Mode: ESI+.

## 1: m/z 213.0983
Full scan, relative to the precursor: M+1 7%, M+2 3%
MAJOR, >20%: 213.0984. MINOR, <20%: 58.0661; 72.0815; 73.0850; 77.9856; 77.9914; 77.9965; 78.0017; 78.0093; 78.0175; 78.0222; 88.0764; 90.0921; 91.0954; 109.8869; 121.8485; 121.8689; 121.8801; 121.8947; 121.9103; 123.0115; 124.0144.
The ion is C7H18NO4S+. What was isolated is the M+1 isotope of that ion. RT 3.0 min.

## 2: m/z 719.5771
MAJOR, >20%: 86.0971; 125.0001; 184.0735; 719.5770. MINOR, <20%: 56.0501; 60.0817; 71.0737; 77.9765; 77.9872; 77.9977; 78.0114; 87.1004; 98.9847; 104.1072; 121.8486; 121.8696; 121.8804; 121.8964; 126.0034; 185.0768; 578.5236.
[M+H]+ of PC O-32:1, C40H80NO7P. What was isolated is the M+1 isotope of that ion. Confidence 0.91. RT 2.6 min.

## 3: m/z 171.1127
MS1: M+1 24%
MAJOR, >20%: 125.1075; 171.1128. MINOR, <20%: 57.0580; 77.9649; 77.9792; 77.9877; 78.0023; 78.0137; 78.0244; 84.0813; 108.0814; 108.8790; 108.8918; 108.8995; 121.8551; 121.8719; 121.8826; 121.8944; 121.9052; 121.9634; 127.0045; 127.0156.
Losses from the precursor: CH2O2 to 125.1075. RT 2.8 min.

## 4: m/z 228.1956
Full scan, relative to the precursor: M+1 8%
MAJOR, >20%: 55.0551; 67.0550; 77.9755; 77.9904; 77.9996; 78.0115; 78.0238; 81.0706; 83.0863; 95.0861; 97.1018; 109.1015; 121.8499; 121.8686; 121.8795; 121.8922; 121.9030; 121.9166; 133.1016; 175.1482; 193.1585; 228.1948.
[M+H]+ of C13H25NO2; a weak lead is 1-(heptan-2-ylamino)cyclopentane-1-carboxylic acid, CCCCCC(C)NC1(C(=O)O)CCCC1 or something close to it. RT 2.8 min.

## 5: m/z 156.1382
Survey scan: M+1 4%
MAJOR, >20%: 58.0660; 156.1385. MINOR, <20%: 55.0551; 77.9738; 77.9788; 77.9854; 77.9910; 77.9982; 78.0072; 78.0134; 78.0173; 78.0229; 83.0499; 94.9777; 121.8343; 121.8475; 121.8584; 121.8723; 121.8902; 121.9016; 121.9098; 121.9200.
[M+H]+ of C9H17NO; best candidate, uncertain: Triacetonamine, CC1(C)CC(=O)CC(C)(C)N1. Likely class: Piperidines. A better scan would help confirm this. Confidence 0.65. RT 3.2 min.
Ranked candidates for C9H17NO [M+H]+: Triacetonamine, CC1(C)CC(=O)CC(C)(C)N1 65%; something else 35%
Assigned peaks: 156.1385: C9H18NO+ (precursor); 83.0499: C5H7O+ (loss of C4H11N); 58.0660: C3H8N+ (loss of C6H10O)

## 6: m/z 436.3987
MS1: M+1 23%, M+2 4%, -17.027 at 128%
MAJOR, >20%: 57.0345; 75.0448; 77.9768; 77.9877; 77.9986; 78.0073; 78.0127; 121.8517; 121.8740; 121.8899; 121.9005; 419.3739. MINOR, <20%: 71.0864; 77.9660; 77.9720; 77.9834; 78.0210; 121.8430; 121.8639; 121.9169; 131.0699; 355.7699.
The ion is C24H54NO5+. Another ion of the same compound would help confirm this. Much of the strong signal is not assigned to this ion. RT 2.5 min.

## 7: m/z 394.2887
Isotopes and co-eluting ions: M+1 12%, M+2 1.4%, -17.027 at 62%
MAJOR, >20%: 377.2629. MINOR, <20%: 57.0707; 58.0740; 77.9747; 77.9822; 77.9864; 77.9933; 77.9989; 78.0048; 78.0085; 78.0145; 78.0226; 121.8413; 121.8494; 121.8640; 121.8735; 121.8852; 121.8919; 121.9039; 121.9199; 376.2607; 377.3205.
Ion formula probably C21H37N4O3+. What was isolated is the M+1 isotope of that ion. RT 2.6 min.

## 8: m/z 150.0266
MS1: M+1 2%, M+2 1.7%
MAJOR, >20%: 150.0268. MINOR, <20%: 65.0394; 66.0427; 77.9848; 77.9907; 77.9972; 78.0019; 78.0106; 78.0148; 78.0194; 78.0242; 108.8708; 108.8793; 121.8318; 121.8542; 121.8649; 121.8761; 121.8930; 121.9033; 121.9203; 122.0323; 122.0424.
Losses from the precursor: CO to 122.0323. RT 2.8 min.

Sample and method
Source: Mus musculus
MS platform: Thermo Q Exactive HF hybrid Orbitrap
Material: cultured cells
Treatment: DRP-104 (sirpiglenastat, DON pro-drug)
This injection: chromatography: HILIC; SeQuant ZIC- pHILIC (150 x 2.1mm, 5um)
Dataset: Targeting Pancreatic Cancer Metabolic Dependencies through Glutamine Antagonism.
